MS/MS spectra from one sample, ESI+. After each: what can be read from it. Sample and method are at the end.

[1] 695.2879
67.0546 36 C5H7+
79.0544 18 C6H7+
81.0699 14 C6H9+
91.0542 28 C7H7+
93.0698 18 C7H9+
95.0490 31 C6H7O+
105.0700 23 C8H9+
117.0697 36 C9H9+
129.0701 28 C10H9+
131.0854 60 C10H11+
135.0800 14 C9H11O+
141.0699 41 C11H9+
143.0854 25 C11H11+
145.1010 17 C11H13+
155.0853 25 C12H11+
167.0852 23 C13H11+
169.1010 76 C13H13+
170.1089 20 C13H14+•
193.1014 12 C15H13+
195.1166 19 C15H15+
253.1584 100 C18H21O+
275.1426 12 C20H19O+
335.1597 16
395.1804 12
515.2233 11
575.2437 18
635.2670 15 C30H44NaO13+
695.2866 22 C32H48NaO15+ precursor
Ion C32H48NaO15+, likely [M+Na]+ of C32H48O15; structure open. Another ion of the same compound would help confirm this. Elutes at 5.3 min.

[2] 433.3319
69.0702 37 C5H9+
81.0700 22 C6H9+
93.0699 16 C7H9+
95.0857 17 C7H11+
105.0697 15 C8H9+
107.0854 18 C8H11+
109.1011 31 C8H13+
111.1169 11 C8H15+
121.0645 18 C8H9O+
121.1010 10 C9H13+
131.0855 10 C10H11+
135.1169 11 C10H15+
137.0457 50
145.1016 13 C11H13+
147.1169 13 C11H15+
159.1168 10 C12H15+
161.0960 11 C11H13O+
161.1324 13 C12H17+
173.1322 10 C13H17+
199.1481 10 C15H19+
231.1735 12 C16H23O+
269.1898 27
287.1997 15 C19H27O2+
295.2059 12
379.2990 47 C27H39O+
397.3100 74 C27H41O2+
415.3201 100 C27H43O3+
433.3308 100 C27H45O4+ precursor
Tentative composition C27H45O4+. Elutes at 5.3 min.
Chance of each structure for C27H46O5 [M+H-H2O]+: CC(C)(O)CCCC(C)(O)C1CCC2C3CC(=O)C4CC(O)C(O)CC4(C)C3CCC21C (0.06) | CC(CO)CCCC(C)C1C(O)C(O)C2C3CC(=O)C4CC(O)CCC4(C)C3CCC12C (0.04) | other (0.90)

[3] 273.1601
83.0491 10 C5H7O+
93.0698 14 C7H9+
95.0855 8 C7H11+
105.0697 8 C8H9+
107.0853 13 C8H11+
108.0807 51 C7H10N+
109.0647 11 C7H9O+
120.0807 23 C8H10N+
131.0855 10 C10H11+
135.0803 62 C9H11O+
137.0959 13 C9H13O+
138.0913 8 C8H12NO+
145.1011 13 C11H13+
157.1011 7 C12H13+
171.1168 11 C13H15+
175.1118 7 C12H15O+
188.1069 17 C12H14NO+
189.1275 13 C13H17O+
202.1223 12 C13H16NO+
213.1634 8
215.1430 14 C15H19O+
216.1256 7
228.1384 11 C15H18NO+
231.1735 11
245.1648 95 C15H21N2O+
255.1479 9
255.1741 8
273.1591 100 C16H21N2O2+ precursor
Ion C16H21N2O2+, likely [M+H]+ of C16H20N2O2; structure open. Elutes at 5.4 min.

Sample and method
Source given for the study: environmental samples
Mass spectrometer: Q Exactive
Method: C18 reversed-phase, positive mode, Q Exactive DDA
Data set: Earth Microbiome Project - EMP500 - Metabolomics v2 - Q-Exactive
